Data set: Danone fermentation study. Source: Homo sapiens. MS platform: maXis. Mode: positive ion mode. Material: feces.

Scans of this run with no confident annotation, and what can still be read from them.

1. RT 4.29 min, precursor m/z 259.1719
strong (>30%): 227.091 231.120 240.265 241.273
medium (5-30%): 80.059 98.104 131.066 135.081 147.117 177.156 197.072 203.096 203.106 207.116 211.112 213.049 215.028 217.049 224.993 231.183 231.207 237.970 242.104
Formula: undetermined. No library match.

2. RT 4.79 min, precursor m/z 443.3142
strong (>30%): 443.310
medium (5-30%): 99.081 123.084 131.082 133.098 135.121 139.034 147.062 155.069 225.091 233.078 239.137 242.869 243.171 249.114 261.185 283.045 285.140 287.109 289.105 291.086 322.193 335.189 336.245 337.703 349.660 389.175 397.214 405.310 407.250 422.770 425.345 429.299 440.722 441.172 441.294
Ion formula probably C26H44NaO4+. This ion alone may not settle the call.

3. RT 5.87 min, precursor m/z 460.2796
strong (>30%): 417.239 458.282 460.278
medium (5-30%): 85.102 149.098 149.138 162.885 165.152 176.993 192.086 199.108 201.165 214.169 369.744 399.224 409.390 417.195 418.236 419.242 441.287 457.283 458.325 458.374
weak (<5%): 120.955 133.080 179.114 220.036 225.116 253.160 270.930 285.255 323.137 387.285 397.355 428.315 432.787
Ion formula C21H44NNaO6P+; adduct and structure open. This ion alone may not settle the call.

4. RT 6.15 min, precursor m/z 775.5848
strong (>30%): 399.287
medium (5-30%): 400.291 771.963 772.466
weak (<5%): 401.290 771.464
Ion formula C48H80NaO6+; adduct and structure open. A better scan would help confirm this.
Fragment ions: 401.290 C22H41O6+

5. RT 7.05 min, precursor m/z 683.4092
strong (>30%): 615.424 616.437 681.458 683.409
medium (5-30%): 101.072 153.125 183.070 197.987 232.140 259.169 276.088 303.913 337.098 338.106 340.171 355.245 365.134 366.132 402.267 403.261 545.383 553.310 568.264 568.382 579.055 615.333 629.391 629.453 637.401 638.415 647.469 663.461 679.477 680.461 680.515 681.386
Losses from the precursor: CH2O2 to 637.401. Fragments with one fitting formula: 101.072 C4H9N2O+. Formula: undetermined. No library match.

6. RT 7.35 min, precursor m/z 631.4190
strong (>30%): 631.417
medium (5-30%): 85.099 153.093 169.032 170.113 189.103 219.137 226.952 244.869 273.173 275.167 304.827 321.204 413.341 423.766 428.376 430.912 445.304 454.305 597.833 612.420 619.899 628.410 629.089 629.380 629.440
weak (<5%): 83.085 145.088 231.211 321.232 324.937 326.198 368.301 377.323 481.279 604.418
Ion formula C35H60NaO8+; adduct and structure open. This ion alone may not settle the call.

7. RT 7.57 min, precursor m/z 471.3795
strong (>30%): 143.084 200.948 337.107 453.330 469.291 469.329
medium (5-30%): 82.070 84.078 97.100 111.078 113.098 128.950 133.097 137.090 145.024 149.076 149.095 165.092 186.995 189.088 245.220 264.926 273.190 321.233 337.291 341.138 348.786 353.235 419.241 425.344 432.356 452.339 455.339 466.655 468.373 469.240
Fragments with one fitting formula: 165.092 C10H13O2+, 97.100 C7H13+. Formula: undetermined. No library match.

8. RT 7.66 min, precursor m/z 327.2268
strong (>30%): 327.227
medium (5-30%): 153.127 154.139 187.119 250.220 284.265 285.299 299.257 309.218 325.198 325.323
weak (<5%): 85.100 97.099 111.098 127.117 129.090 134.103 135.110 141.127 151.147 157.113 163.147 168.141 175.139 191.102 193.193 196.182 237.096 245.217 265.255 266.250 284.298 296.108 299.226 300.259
Fragments with one fitting formula: 163.147 C12H19+, 153.127 C10H17O+, 151.147 C11H19+, 85.100 C6H13+. Formula: undetermined. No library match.
